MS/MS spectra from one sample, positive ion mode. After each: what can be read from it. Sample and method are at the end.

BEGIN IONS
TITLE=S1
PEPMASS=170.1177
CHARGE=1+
69.070 16 C5H9+
71.049 9 C4H7O+ loss of C5H9NO
82.065 10 C5H8N+ loss of C4H8O2
83.086 10 C6H11+ loss of C3H5NO2
85.065 30 C5H9O+ loss of C4H7NO
88.953 13
93.070 14 C7H9+ loss of C2H7NO2
95.086 44 C7H11+ loss of C2H5NO2
96.044 10 C5H6NO+ loss of C4H10O
96.081 12 C6H10N+ loss of C3H6O2
97.065 14 C6H9O+ loss of C3H7NO
109.065 10 C7H9O+ loss of C2H7NO
110.060 64 C6H8NO+ loss of C3H8O
110.097 42 C7H12N+ loss of C2H4O2
111.081 10 C7H11O+ loss of C2H5NO
125.096 10 C8H13O+ loss of CH3NO
127.112 12 C8H15O+ loss of HNCO
130.967 14
138.092 100 C8H12NO+ loss of CH4O
140.107 38 C8H14NO+ loss of CH2O
148.977 13
170.118 72 precursor
END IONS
Ion C9H16NO2+, likely [M+H]+ of C9H15NO2; structure open. It comes off at 2.3 min.

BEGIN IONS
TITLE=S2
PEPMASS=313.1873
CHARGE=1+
58.066 6 C3H8N+
70.065 7 C4H8N+
72.081 3 C4H10N+
84.081 4 C5H10N+
86.096 11 C5H12N+
101.060 2 C5H9O2+
110.071 2 C5H8N3+
111.055 3 C5H7N2O+
114.066 2 C4H8N3O+
116.071 2 C5H10NO2+
120.081 12 C8H10N+
121.084 2
129.102 3 C6H13N2O+
157.061 4 C6H9N2O3+
176.107 2 C11H14NO+
196.108 2 C9H14N3O2+
201.124 2 C9H17N2O3+
213.049 2
227.150 2 C10H19N4O2+ loss of C4H6O2
295.178 3
297.087 3
313.187 100 precursor
END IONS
Best ion formula, uncertain: C14H25N4O4+. It comes off at 2.3 min.

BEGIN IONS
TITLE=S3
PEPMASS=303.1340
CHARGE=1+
55.055 7 C4H7+
70.065 11 C4H8N+
72.081 100 C4H10N+
73.084 5
84.081 7 C5H10N+
86.096 40 C5H12N+
120.081 16 C8H10N+
129.102 7 C6H13N2O+
132.102 24 C6H14NO2+
143.118 64
144.102 5 C7H14NO2+
144.121 8
146.118 13
157.134 12
171.113 43 C8H15N2O2+
172.116 8
195.092 23 C13H11N2+
203.139 28
255.133 5
285.123 47 C16H17N2O3+ loss of H2O
286.126 8
303.134 56 precursor
END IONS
Ion C16H19N2O4+, likely [M+H]+ of C16H18N2O4; structure open. This scan alone may not settle the call. It comes off at 2.3 min.
Possible structures for C16H18N2O4 [M+H]+ (probability): Aspergillspin B, OCC(O)C(O)CC(O)c1nccc2c1[nH]c1ccccc12, p=42%; not listed, p=58%

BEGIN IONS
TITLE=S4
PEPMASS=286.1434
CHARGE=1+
55.055 11 C4H7+
70.065 10 C4H8N+
72.081 18 C4H10N+
84.081 6 C5H10N+
86.096 48 C5H12N+
87.044 4 C4H7O2+
100.076 4 C5H10NO+
101.060 23 C5H9O2+
110.071 4
116.071 5 C5H10NO2+
120.081 12 C8H10N+
128.071 4 C6H10NO2+
129.102 16
132.102 12 C6H14NO2+
146.118 4
150.091 4 C9H12NO+
168.102 8 C9H14NO2+
186.092 37 C12H12NO+
187.095 5
200.108 5 C13H14NO+ loss of C4H6O2
245.186 6
286.143 100 precursor
END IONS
Best ion formula, uncertain: C17H20NO3+. It comes off at 2.3 min.

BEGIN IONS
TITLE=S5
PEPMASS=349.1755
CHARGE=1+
55.055 7 C4H7+
70.065 24 C4H8N+
72.081 14 C4H10N+
84.081 9 C5H10N+
86.096 79 C5H12N+
101.060 9 C5H9O2+
110.071 7
116.071 14 C5H10NO2+
120.081 72 C8H10N+
129.103 6 C6H13N2O+
204.065 7 C11H10NO3+
207.113 8 C11H15N2O2+
231.113 17 C13H15N2O2+
233.128 11 C13H17N2O2+
233.165 49 C14H21N2O+
237.122 7
251.138 27 C13H19N2O3+ loss of C5H6O2
261.160 11 C15H21N2O2+ loss of C3H4O3
290.150 7
291.133 6 C15H19N2O4+ loss of C3H6O
331.129 14
349.175 100 precursor
END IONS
Ion C18H25N2O5+, likely [M+H]+ of C18H24N2O5; structure open. It comes off at 2.3 min.

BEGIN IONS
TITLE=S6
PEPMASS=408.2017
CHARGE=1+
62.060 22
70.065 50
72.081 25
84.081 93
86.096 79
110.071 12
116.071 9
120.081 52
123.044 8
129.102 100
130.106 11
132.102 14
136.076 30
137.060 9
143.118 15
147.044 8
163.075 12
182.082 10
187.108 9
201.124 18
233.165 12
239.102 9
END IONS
By mass alone: 143.118 C7H15N2O+, 137.060 C8H9O2+, 136.076 C8H10NO+, 132.102 C6H14NO2+, 129.102 C6H13N2O+, 123.044 C7H7O2+, 120.081 C8H10N+, 116.071 C5H10NO2+, 110.071 C5H8N3+, 86.096 C5H12N+, 84.081 C5H10N+, 72.081 C4H10N+, 70.065 C4H8N+, 62.060 C2H8NO+. Often a marker: 136.076 (tyrosine immonium), 120.081 (phenylalanine immonium), 86.096 (leucine or isoleucine immonium); isomers are possible. No formula scored well. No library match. It comes off at 2.3 min.

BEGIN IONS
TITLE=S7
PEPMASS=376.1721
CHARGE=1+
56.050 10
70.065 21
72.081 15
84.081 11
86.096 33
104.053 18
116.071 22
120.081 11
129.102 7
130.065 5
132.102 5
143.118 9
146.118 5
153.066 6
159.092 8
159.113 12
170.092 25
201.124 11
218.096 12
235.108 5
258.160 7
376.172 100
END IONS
By mass alone: 170.092 C7H12N3O2+, 159.113 C7H15N2O2+, 159.092 C10H11N2+, 153.066 C7H9N2O2+, 146.118 C7H16NO2+, 143.118 C7H15N2O+, 132.102 C6H14NO2+, 130.065 C9H8N+, 129.102 C6H13N2O+, 120.081 C8H10N+, 116.071 C5H10NO2+, 86.096 C5H12N+, 84.081 C5H10N+, 72.081 C4H10N+, 70.065 C4H8N+, 56.050 C3H6N+. Often a marker: 159.092 (tryptophan immonium), 120.081 (phenylalanine immonium), 86.096 (leucine or isoleucine immonium); isomers are possible. Tentative formulas, best first: C16H30N3O3S2+ (97% of fragment height). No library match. It comes off at 2.3 min.

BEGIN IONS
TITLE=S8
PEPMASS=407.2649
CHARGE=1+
62.060 11 C2H8NO+
70.065 59 C4H8N+
72.081 30 C4H10N+
74.060 7 C3H8NO+
84.081 59 C5H10N+
86.096 52 C5H12N+
104.053 7
110.071 9 C5H8N3+
116.071 9 C5H10NO2+
120.081 49 C8H10N+
129.102 100 C6H13N2O+
130.087 7 C6H12NO2+
130.106 10
136.076 11 C8H10NO+
143.118 6 C7H15N2O+
163.075 6 C10H11O2+
187.108 7 C8H15N2O3+
233.165 8 C14H21N2O+
242.186 6 C12H24N3O2+
263.139 13 C14H19N2O3+
323.197 5 C17H27N2O4+ loss of C4H8N2
407.265 7 precursor
END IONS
Ion C21H35N4O4+, likely [M+H]+ of C21H34N4O4; structure open. Likely class: Polypeptides. It comes off at 2.4 min.
Possible structures for C21H34N4O4 [M+H]+ (probability): Lys-Leu-Phe, CC(C)CC(NC(=O)C(N)CCCCN)C(=O)NC(Cc1ccccc1)C(=O)O, p=17%; Lys-Ile-Phe, CCC(C)C(NC(=O)C(N)CCCCN)C(=O)NC(Cc1ccccc1)C(=O)O, p=12%; Leu-Lys-Phe, CC(C)CC(N)C(=O)NC(CCCCN)C(=O)NC(Cc1ccccc1)C(=O)O, p=5%; not listed, p=66%

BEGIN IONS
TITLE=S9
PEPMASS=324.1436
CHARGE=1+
70.065 10 C4H8N+
84.081 7 C5H10N+
85.065 11 C5H9O+
86.096 12 C5H12N+
96.044 9 C5H6NO+
98.060 11 C5H8NO+
101.060 14 C5H9O2+
120.081 12 C8H10N+
126.091 7 C7H12NO+
127.039 24 C6H7O3+
144.102 6 C7H14NO2+
163.087 7
181.097 37
196.097 100 C10H14NO3+
197.100 9
198.113 67 C10H16NO3+
199.116 7
209.117 9 C12H17O3+
212.053 8
227.128 20 C12H19O4+ loss of C4H3NO2
307.164 7
324.142 11 precursor
END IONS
Ion C16H22NO6+, likely [M+H]+ of C16H21NO6; structure open. This scan alone may not settle the call. It comes off at 2.4 min.

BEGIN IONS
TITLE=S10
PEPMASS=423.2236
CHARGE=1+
62.060 22 C2H8NO+
70.065 34 C4H8N+
72.081 18 C4H10N+
83.060 15 C4H7N2+
84.044 19 C4H6NO+
84.081 21 C5H10N+
86.096 100 C5H12N+
101.071 9 C4H9N2O+
120.081 68 C8H10N+
129.102 12 C6H13N2O+
132.102 52 C6H14NO2+
136.076 49 C8H10NO+
147.044 10 C9H7O2+
149.060 9 C9H9O2+
159.113 18 C7H15N2O2+
203.070 9 C12H11O3+
234.124 11 C12H16N3O2+
237.123 18 C12H17N2O3+
246.124 27 C13H16N3O2+
247.108 31 C13H15N2O3+
274.119 9 C14H16N3O3+
405.212 11 C20H29N4O5+ loss of H2O
END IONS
Tentatively Gln-Leu-Tyr, CC(C)CC(NC(=O)C(N)CCC(N)=O)C(=O)NC(Cc1ccc(O)cc1)C(=O)O or a related isomer (C20H30N4O6, [M+H]+). It comes off at 2.4 min.

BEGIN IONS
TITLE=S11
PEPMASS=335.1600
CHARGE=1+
55.055 4 C4H7+
101.060 4 C5H9O2+
120.081 6 C8H10N+
135.055 3 C7H7N2O+
191.118 3 C11H15N2O+
235.107 29 C12H15N2O3+
236.111 3
335.160 100 precursor
END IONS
Best ion formula, uncertain: C17H23N2O5+. This ion alone may not settle the call. It comes off at 2.4 min.

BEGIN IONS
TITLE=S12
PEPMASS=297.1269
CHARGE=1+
55.055 7 C4H7+
56.050 15 C3H6N+
70.065 15 C4H8N+
72.081 11 C4H10N+
80.050 5 C5H6N+
84.081 6 C5H10N+
86.096 19 C5H12N+
91.054 5 C7H7+
101.060 9 C5H9O2+
104.053 31 C4H10NS+
110.071 10
113.964 15 C3NO2S+
120.081 12 C8H10N+
129.102 5 C6H13N2O+
136.076 100 C8H10NO+
137.079 87
156.077 6
166.086 9 C9H12NO2+
180.102 28 C10H14NO2+
198.092 8 C13H12NO+ loss of CH9NO2S
280.118 6
297.123 9
END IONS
[M+H]+ of C14H20N2O3S; probably H-Met-Phe-OH, CSCCC(N)C(=O)NC(Cc1ccccc1)C(=O)O or a near isomer. Likely class: Carboxylic acids and derivatives. It comes off at 2.4 min.
Possible structures for C14H20N2O3S [M+H]+ (probability): H-Met-Phe-OH, CSCCC(N)C(=O)NC(Cc1ccccc1)C(=O)O, p=73%; not listed, p=27%

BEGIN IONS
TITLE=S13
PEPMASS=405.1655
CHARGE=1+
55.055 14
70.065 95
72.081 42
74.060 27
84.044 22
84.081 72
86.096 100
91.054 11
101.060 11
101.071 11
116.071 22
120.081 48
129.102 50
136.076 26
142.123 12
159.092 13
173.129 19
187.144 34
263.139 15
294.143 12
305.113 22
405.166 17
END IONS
Tentative formulas, best first: C20H25N2O7+ (100% of fragment height). Top candidate: [M+H]+ of C20H24N2O7. Under C20H25N2O7+: fragments: 305.113 C15H17N2O5+, 263.139 C14H19N2O3+, 187.144 C9H19N2O2+, 173.129 C8H17N2O2+, 159.092 C10H11N2+, 142.123 C8H16NO+, 136.076 C8H10NO+, 129.102 C6H13N2O+, 120.081 C8H10N+, 116.071 C5H10NO2+, 101.071 C4H9N2O+, 101.060 C5H9O2+, 91.054 C7H7+, 86.096 C5H12N+, 84.081 C5H10N+, 84.044 C4H6NO+, 74.060 C3H8NO+, 72.081 C4H10N+, 70.065 C4H8N+, 55.055 C4H7+. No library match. It comes off at 2.5 min.

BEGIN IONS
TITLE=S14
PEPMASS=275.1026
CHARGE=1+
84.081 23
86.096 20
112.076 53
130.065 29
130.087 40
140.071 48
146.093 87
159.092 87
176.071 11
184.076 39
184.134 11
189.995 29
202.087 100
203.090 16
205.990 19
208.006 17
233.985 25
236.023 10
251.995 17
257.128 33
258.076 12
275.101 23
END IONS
Losses from the precursor: NH3 to 258.076. By mass alone: 159.092 C10H11N2+, 146.093 C5H12N3O2+, 140.071 C7H10NO2+, 130.065 C9H8N+, 112.076 C6H10NO+, 84.081 C5H10N+. Often a marker: 159.092 (tryptophan immonium), 130.065 (indole methylene), 84.081 (lysine or pipecolate immonium); isomers are possible. No formula scored well. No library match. It comes off at 2.5 min.

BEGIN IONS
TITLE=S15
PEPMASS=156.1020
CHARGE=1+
55.055 3 C4H7+
67.055 3 C5H7+ loss of C3H7NO2
69.070 20 C5H9+ loss of C3H5NO2
78.997 3
83.086 3 C6H11+ loss of C2H3NO2
86.096 5 C5H12N+ loss of C3H2O2
93.070 6 C7H9+ loss of CH5NO2
95.085 18 C7H11+ loss of CH3NO2
97.008 5
97.065 15 C6H9O+ loss of C2H5NO
98.096 4 C6H12N+ loss of C2H2O2
106.992 17
110.060 7 C6H8NO+ loss of C2H6O
110.071 4
110.097 9 C7H12N+ loss of CH2O2
111.080 6 C7H11O+ loss of CH3NO
125.003 16
126.091 10 C7H12NO+ loss of CH2O
128.107 3 C7H14NO+ loss of CO
138.092 16 C8H12NO+ loss of H2O
139.076 9 C8H11O2+ loss of NH3
156.102 100 precursor
END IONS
Ion C8H14NO2+, likely [M+H]+ of C8H13NO2; structure open. It comes off at 2.5 min.

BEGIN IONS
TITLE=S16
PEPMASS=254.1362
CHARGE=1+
55.055 1 C4H7+
81.070 1 C6H9+
84.081 1 C5H10N+
87.044 2 C4H7O2+
95.086 1 C7H11+
100.076 1 C5H10NO+
101.060 1 C5H9O2+
107.086 1 C8H11+
120.081 2 C8H10N+
129.102 1
140.068 2 C5H11NNaO2+
150.091 2 C9H12NO+
152.071 1 C8H10NO2+
154.084 2 C6H13NNaO2+
180.102 2 C10H14NO2+ loss of CH7NaO2
192.102 1
195.150 1
236.128 1
237.075 1
237.123 1
237.160 2
254.136 100 precursor
END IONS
Ion C11H21NNaO4+, likely [M+Na]+ of C11H21NO4; structure open. This ion alone may not settle the call. It comes off at 2.5 min.

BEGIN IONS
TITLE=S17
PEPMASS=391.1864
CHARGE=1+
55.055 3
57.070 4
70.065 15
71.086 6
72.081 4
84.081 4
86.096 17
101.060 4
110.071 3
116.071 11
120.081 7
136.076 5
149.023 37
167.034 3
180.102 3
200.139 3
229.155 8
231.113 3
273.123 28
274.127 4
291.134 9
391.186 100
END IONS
Tentative formulas, best first: C20H27N2O6+ (90% of fragment height). Under C20H27N2O6+: fragments: 291.134 C15H19N2O4+, 273.123 C15H17N2O3+, 231.113 C13H15N2O2+, 229.155 C11H21N2O3+, 180.102 C10H14NO2+, 167.034 C8H7O4+, 149.023 C8H5O3+, 136.076 C8H10NO+, 120.081 C8H10N+, 116.071 C5H10NO2+, 101.060 C5H9O2+, 86.096 C5H12N+, 84.081 C5H10N+, 72.081 C4H10N+, 71.086 C5H11+, 70.065 C4H8N+, 57.070 C4H9+, 55.055 C4H7+. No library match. It comes off at 2.6 min.

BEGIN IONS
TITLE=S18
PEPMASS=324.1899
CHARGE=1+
55.055 3 C4H7+
70.065 4 C4H8N+
84.081 3 C5H10N+
86.096 7 C5H12N+
88.039 3 C3H6NO2+
98.021 3 C2H5NNaO2+
101.060 4 C5H9O2+
120.081 6 C8H10N+
126.092 4 C7H12NO+
127.039 4 C6H7O3+
136.076 3 C8H10NO+
146.092 5 C5H12N3O2+
154.084 10 C6H13NNaO2+
163.087 7 C9H11N2O+
180.102 12 C10H14NO2+
181.097 67 C9H13N2O2+
182.101 6
198.113 5 C10H16NO3+
211.105 61 C8H16N2NaO3+
212.109 6
225.123 4 C11H17N2O3+ loss of C3H10NNaO
324.190 100 precursor
END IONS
Best ion formula, uncertain: C14H27N3NaO4+. It comes off at 2.6 min.

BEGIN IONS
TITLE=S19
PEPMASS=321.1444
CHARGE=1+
86.096 4 C5H12N+
116.071 8 C5H10NO2+
122.060 44 C7H8NO+
136.076 100 C8H10NO+
137.079 8
150.055 61 C8H8NO2+
151.058 5
164.071 100 C9H10NO2+
165.074 10
168.066 11 C8H10NO3+
178.086 13 C10H12NO2+
182.081 67 C9H12NO3+
183.085 8
END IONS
Best ion formula, uncertain: C16H21N2O5+. This spectrum alone may not be enough to confirm it. It comes off at 2.6 min.

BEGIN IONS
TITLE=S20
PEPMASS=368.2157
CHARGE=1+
70.065 38 C4H8N+
72.081 26 C4H10N+
81.034 10 C5H5O+
84.081 32 C5H10N+
86.097 31 C5H12N+
116.071 16 C5H10NO2+
120.081 61 C8H10N+
124.076 9 C7H10NO+
129.102 15 C6H13N2O+
130.087 14 C6H12NO2+
136.076 24 C8H10NO+
138.092 11 C8H12NO+
142.048 16 C4H9NNaO3+
166.086 29 C9H12NO2+
180.102 14 C10H14NO2+
188.071 9 C11H10NO2+
208.097 10
211.106 12 C8H16N2NaO3+
255.131 39 C10H20N2NaO4+
280.166 9 C14H22N3O3+ loss of C2H9NaO2
324.190 11 C14H27N3NaO4+ loss of C2H4O
368.215 100 precursor
END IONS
Best ion formula, uncertain: C16H31N3NaO5+. This ion alone may not settle the call. It comes off at 2.6 min.

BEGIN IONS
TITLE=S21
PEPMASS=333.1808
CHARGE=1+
55.055 2 C4H7+
70.065 6 C4H8N+
72.081 2 C4H10N+
84.081 3 C5H10N+
86.096 13 C5H12N+
101.060 3 C5H9O2+
114.091 2 C6H12NO+
120.081 4 C8H10N+
123.044 2 C7H7O2+
133.076 3 C8H9N2+
145.065 3 C10H9O+
146.060 2 C9H8NO+
149.060 2 C9H9O2+
164.074 2
173.129 14 C8H17N2O2+
188.071 3 C11H10NO2+
201.124 2 C9H17N2O3+
207.065 3 C11H11O4+
233.128 14 C13H17N2O2+
234.132 2
253.053 4
333.181 100 precursor
END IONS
Ion C18H25N2O4+, likely [M+H]+ of C18H24N2O4; structure open. This scan alone may not settle the call. It comes off at 2.7 min.

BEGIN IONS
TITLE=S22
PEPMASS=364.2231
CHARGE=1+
72.081 9 C4H10N+
81.070 5 C6H9+
86.096 13 C5H12N+
87.055 5 C3H7N2O+
120.081 22 C8H10N+
121.065 13 C8H9O+
123.044 6 C7H7O2+
137.060 9 C8H9O2+
139.039 17 C7H7O3+
149.060 100 C9H9O2+
150.063 6
162.091 5 C10H12NO+
167.070 20 C9H11O3+
171.149 6 C9H19N2O+
181.050 19 C9H9O4+
207.113 48 C11H15N2O2+
235.108 7 C12H15N2O3+
253.152 10
END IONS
Best ion formula, uncertain: C19H30N3O4+. It comes off at 2.7 min.

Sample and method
Organism: Homo sapiens
MS platform: Q Exactive
Preparation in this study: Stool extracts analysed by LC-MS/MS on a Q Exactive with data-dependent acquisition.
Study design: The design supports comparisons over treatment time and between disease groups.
This injection: material: feces; clinical group: Crohn's disease; time: week 4
Dataset: Untargeted Metabolomics Samples UCSD
